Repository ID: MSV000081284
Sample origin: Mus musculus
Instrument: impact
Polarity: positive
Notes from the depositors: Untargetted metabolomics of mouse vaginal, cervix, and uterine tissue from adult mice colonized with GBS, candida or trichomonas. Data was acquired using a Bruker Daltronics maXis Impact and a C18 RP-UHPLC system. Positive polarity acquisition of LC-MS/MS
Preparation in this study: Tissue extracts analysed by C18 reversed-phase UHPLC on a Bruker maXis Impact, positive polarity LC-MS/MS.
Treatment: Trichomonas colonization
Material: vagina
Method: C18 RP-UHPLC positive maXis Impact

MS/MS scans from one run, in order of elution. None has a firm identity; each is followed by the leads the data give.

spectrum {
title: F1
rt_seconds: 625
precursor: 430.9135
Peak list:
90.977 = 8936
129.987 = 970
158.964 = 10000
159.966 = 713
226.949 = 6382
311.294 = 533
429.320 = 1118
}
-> Reads as salt cluster ion (C6H6O12Na7+).

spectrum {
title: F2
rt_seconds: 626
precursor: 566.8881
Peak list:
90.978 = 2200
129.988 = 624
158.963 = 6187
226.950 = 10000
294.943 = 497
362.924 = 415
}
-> Likely inorganic or metal-containing ion.

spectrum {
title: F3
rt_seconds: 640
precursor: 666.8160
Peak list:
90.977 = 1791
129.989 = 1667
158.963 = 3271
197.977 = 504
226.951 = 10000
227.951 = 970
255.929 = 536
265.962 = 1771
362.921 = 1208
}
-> Likely inorganic or metal-containing ion.

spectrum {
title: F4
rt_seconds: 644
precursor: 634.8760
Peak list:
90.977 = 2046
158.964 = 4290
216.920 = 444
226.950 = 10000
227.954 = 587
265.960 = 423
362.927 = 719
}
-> Likely inorganic or metal-containing ion.

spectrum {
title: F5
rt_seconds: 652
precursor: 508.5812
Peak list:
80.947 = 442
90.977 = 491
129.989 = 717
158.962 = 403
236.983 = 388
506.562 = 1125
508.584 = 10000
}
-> Likely inorganic or metal-containing ion.

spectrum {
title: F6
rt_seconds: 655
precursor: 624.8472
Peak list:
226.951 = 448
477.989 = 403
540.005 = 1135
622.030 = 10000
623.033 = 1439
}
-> Likely inorganic or metal-containing ion. This scan alone may not settle the call.

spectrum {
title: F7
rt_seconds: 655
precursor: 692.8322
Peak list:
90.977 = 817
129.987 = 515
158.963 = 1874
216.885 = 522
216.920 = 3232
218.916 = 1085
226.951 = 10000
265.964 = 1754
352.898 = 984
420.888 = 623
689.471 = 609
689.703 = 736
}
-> Likely inorganic or metal-containing ion.

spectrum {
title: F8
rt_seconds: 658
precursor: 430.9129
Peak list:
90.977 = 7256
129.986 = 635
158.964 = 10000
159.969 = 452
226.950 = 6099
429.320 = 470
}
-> Reads as salt cluster ion (C6H6O12Na7+).
